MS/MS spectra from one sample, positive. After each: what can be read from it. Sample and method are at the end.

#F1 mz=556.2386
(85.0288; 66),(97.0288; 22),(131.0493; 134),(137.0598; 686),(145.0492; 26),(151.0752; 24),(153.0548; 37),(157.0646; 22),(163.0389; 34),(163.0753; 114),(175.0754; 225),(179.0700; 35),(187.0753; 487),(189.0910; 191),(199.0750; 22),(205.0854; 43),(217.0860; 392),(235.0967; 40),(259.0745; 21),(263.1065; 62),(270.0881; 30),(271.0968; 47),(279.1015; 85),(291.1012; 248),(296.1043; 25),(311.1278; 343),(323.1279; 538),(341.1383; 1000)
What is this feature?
Composition C26H38NO12+; not identified further. Likely class: Lignan glycosides. Retention 223 s.
Assigned peaks: 291.1012: C19H15O3+; 279.1015: C18H15O3+; 271.0968: C16H15O4+; 263.1065: C18H15O2+; 217.0860: C13H13O3+; 205.0854: C12H13O3+; 189.0910: C12H13O2+; 187.0753: C12H11O2+; 175.0754: C11H11O2+; 163.0753: C10H11O2+; 137.0598: C8H9O2+; 131.0493: C9H7O+; 85.0288: C4H5O2+

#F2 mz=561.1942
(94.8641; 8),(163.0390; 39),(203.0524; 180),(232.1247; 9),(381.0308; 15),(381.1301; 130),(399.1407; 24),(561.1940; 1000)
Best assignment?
Tentatively Tanegoside (Not validated), COc1cc(C2OCC(C(OC3OC(CO)C(O)C(O)C3O)c3ccc(O)c(OC)c3)C2CO)ccc1O or a related isomer (C26H34O12, [M+Na]+). Retention 226 s.
Chance of each structure for C26H34O12 [M+Na]+: Tanegoside (Not validated), COc1cc(C2OCC(C(OC3OC(CO)C(O)C(O)C3O)c3ccc(O)c(OC)c3)C2CO)ccc1O: 16%; not listed: 84%
Assigned peaks: 561.1940: C26H34NaO12+ precursor; 399.1407: C20H24NaO7+; 381.1301: C20H22NaO6+; 203.0524: C6H12NaO6+; 163.0390: C9H7O3+

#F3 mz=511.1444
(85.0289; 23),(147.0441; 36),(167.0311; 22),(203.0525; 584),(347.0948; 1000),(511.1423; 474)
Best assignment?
Ion C21H28NaO13+, likely [M+Na]+ of C21H28O13; structure open. Retention 227 s.
Assigned peaks: 511.1423: C21H28NaO13+ precursor; 347.0948: C12H20NaO10+; 203.0525: C6H12NaO6+

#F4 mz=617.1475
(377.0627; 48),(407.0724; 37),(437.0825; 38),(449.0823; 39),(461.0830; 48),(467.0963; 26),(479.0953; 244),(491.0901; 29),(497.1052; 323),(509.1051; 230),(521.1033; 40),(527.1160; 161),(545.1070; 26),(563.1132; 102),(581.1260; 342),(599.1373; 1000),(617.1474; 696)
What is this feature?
[M+Na]+ of C27H30O15, probably Vicenin 2, O=c1cc(-c2ccc(O)cc2)oc2c(C3OC(CO)C(O)C(O)C3O)c(O)c(C3OC(CO)C(O)C(O)C3O)c(O)c12. Retention 227 s.
Chance of each structure for C27H30O15 [M+Na]+: Vicenin 2, O=c1cc(-c2ccc(O)cc2)oc2c(C3OC(CO)C(O)C(O)C3O)c(O)c(C3OC(CO)C(O)C(O)C3O)c(O)c12: 83%; O=c1c(-c2ccc(O)cc2)coc2c(C3OC(CO)C(O)C(O)C3O)c(O)c(C3OC(CO)C(O)C(O)C3O)c(O)c12: 4%; not listed: 13%
Assigned peaks: 617.1474: C27H30NaO15+ precursor; 599.1373: C27H28NaO14+ loss of H2O; 527.1160: C24H24NaO12+ loss of C3H6O3; 509.1051: C24H22NaO11+; 497.1052: C23H22NaO11+; 479.0953: C23H20NaO10+; 377.0627: C19H14NaO7+

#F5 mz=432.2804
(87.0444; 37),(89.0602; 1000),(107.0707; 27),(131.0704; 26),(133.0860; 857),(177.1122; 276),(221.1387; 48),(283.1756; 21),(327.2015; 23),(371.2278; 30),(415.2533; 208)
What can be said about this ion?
[M+NH4]+ of C18H38O10, probably Nonaethylene glycol, OCCOCCOCCOCCOCCOCCOCCOCCOCCO. Retention 232 s.
Chance of each structure for C18H38O10 [M+NH4]+: Nonaethylene glycol, OCCOCCOCCOCCOCCOCCOCCOCCOCCO: 88%; not listed: 12%
Assigned peaks: 415.2533: C18H39O10+ loss of NH3; 221.1387: C10H21O5+ from *CCOCCOCCOCCOCCO; 177.1122: C8H17O4+ from *CCOCCOCCOCCO; 133.0860: C6H13O3+ from *CCOCCOCCO; 89.0602: C4H9O2+ from *CCOCCO

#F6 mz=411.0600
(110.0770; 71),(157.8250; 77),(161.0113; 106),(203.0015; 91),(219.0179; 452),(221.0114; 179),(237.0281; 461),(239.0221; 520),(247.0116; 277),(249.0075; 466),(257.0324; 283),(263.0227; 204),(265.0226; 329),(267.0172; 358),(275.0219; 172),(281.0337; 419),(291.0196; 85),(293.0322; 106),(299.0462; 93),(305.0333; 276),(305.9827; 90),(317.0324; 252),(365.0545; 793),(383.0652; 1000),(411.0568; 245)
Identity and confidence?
Formula candidates: C15H15N4O8S+, score 0.26. Losses from the precursor: CO to 383.0652, CH2O2 to 365.0545, C6H10O5 to 249.0075. Retention 233 s.

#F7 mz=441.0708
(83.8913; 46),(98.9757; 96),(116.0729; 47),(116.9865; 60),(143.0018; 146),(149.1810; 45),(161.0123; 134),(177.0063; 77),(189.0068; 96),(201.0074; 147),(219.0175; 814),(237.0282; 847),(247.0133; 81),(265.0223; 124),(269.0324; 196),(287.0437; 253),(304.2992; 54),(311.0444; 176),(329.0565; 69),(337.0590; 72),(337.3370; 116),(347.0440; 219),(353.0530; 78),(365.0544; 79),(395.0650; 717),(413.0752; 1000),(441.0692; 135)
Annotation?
Likely metal adduct ion. Retention 233 s.

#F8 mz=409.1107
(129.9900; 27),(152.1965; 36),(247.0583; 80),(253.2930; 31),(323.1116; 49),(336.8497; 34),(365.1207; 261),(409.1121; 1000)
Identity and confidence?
Tentative composition C17H22NaO10+. Retention 237 s.
Chance of each structure for C17H22O10 [M+Na]+: O=C(O)CC(=O)OCC1OC(OCCc2ccc(O)cc2)C(O)C(O)C1O: 43%; not listed: 57%
Assigned peaks: 409.1121: C17H22NaO10+ precursor; 365.1207: C16H22NaO8+ loss of CO2; 323.1116: C16H19O7+ loss of CH3NaO3; 247.0583: C11H12NaO5+; 129.9900: C4H2O5+•

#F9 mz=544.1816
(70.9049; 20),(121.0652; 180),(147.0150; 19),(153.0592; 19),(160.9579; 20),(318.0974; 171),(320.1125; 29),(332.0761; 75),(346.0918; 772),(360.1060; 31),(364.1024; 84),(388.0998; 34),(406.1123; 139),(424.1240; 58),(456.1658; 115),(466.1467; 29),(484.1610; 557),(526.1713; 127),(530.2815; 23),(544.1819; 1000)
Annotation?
Tentative composition C27H30NO11+. This scan alone may not settle the call. Retention 243 s.
Assigned peaks: 544.1819: C27H30NO11+ precursor; 526.1713: C27H28NO10+ loss of H2O; 484.1610: C25H26NO9+ loss of C2H4O2; 456.1658: C24H26NO8+ loss of C3H4O3; 424.1240: C19H22NO10+; 406.1123: C19H20NO9+; 364.1024: C17H18NO8+; 346.0918: C17H16NO7+; 332.0761: C16H14NO7+; 318.0974: C16H16NO6+; 121.0652: C8H9O+

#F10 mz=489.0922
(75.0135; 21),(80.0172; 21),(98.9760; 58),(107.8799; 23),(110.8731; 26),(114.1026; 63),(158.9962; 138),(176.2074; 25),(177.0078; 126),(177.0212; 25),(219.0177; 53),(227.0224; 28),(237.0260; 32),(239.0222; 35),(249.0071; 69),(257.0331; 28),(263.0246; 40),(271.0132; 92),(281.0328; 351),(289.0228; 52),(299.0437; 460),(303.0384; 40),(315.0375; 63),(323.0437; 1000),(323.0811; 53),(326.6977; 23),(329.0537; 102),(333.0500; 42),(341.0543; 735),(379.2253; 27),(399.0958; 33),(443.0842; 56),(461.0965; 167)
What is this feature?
Formula candidates: C17H21N4O11S+, score 0.16. Losses from the precursor: CO to 461.0965. Small ions: 114.1026 C5H12N3+. Retention 245 s.

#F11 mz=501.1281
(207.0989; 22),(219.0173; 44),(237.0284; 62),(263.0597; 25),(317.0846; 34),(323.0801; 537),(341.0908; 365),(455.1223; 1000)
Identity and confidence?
Formula candidates: C19H25N4O10S+, score 0.08. Losses from the precursor: CH2O2 to 455.1223. Retention 251 s.

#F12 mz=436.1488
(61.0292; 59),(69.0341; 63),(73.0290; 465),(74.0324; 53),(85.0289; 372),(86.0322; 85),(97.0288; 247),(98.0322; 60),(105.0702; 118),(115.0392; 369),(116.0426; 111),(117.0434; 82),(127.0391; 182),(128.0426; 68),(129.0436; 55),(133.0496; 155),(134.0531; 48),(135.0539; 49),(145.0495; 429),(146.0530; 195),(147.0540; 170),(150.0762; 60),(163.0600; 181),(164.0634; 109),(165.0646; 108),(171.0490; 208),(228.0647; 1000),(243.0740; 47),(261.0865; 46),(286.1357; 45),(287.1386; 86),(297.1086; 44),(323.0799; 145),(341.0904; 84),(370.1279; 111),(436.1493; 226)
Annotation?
Small ions: 150.0762 C5H12NO4+, 145.0495 C6H9O4+, 133.0496 C5H9O4+, 127.0391 C6H7O3+, 115.0392 C5H7O3+, 105.0702 C8H9+, 97.0288 C5H5O2+, 85.0289 C4H5O2+, 69.0341 C4H5O+. Retention 252 s.

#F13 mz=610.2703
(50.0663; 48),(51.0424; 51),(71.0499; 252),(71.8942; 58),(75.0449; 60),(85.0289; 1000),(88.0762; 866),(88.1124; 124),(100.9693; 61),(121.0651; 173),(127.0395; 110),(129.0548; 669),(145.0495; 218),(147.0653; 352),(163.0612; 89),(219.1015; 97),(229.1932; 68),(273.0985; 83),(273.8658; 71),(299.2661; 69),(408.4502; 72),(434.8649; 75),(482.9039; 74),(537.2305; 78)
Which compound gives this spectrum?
Tentative composition C26H44NO15+. Retention 254 s.
Assigned peaks: 219.1015: C13H15O3+; 147.0653: C6H11O4+; 145.0495: C6H9O4+; 129.0548: C6H9O3+; 127.0395: C6H7O3+; 121.0651: C8H9O+; 85.0289: C4H5O2+; 75.0449: C3H7O2+; 71.0499: C4H7O+

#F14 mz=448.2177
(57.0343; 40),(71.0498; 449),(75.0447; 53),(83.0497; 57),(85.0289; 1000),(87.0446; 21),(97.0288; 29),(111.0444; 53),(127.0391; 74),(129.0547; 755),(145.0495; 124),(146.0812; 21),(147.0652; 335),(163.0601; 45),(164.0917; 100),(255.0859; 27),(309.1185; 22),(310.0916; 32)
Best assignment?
Tentatively CC1OC(OC2C(O)C(CO)OC(OCCc3ccccc3)C2O)C(O)C(O)C1O or a related isomer (C20H30O10, [M+NH4]+). Retention 255 s.
Chance of each structure for C20H30O10 [M+NH4]+: 2-Phenylethyl D-rutinoside, CC1OC(OCC2OC(OCCc3ccccc3)C(O)C(O)C2O)C(O)C(O)C1O: 30%; CC1OC(OC2C(O)C(CO)OC(OCCc3ccccc3)C2O)C(O)C(O)C1O: 5%; CC1OC(OC2C(OCCc3ccccc3)OC(CO)C(O)C2O)C(O)C(O)C1O: 4%; not listed: 61%
Assigned peaks: 164.0917: C6H14NO4+; 163.0601: C6H11O5+; 147.0652: C6H11O4+; 145.0495: C6H9O4+; 129.0547: C6H9O3+; 127.0391: C6H7O3+; 111.0444: C6H7O2+; 85.0289: C4H5O2+; 83.0497: C5H7O+; 75.0447: C3H7O2+; 71.0498: C4H7O+

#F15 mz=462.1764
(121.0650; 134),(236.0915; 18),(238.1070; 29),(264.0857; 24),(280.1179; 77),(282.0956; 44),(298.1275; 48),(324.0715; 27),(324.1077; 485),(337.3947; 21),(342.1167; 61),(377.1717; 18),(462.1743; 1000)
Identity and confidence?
Ion C23H28NO9+, likely [M+H]+ of C23H27NO9; structure open. This scan alone may not settle the call. Retention 258 s.
Chance of each structure for C23H27NO9 [M+H]+: O=C(C=Cc1ccc(O)c(O)c1)NCCc1ccc(OC2OC(CO)C(O)C(O)C2O)cc1 (in silico): 8%; O=C(C=Cc1ccc(O)c(OC2OC(CO)C(O)C(O)C2O)c1)NCCc1ccc(O)cc1 (in silico): 6%; not listed: 86%
Assigned peaks: 462.1743: C23H28NO9+ precursor; 324.1077: C15H18NO7+; 324.0715: C14H14NO8+; 280.1179: C14H18NO5+; 238.1070: C12H16NO4+; 121.0650: C8H9O+

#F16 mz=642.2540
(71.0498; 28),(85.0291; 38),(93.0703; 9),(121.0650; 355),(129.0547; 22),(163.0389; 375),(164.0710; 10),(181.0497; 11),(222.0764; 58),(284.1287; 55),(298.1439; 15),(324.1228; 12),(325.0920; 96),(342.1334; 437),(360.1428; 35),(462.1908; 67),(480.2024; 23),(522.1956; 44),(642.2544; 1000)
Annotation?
Formula candidates: C33H40NO12+, score 0.38. Losses from the precursor: C6H12O6 to 462.1908. Small ions: 129.0547 C6H9O3+, 121.0650 C8H9O+. Retention 261 s.

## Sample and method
Organism: Osmanthus fragrans
Instrument: Orbitrap Fusion
Setting: botanical garden, adult live plants
Material: leaf
Project: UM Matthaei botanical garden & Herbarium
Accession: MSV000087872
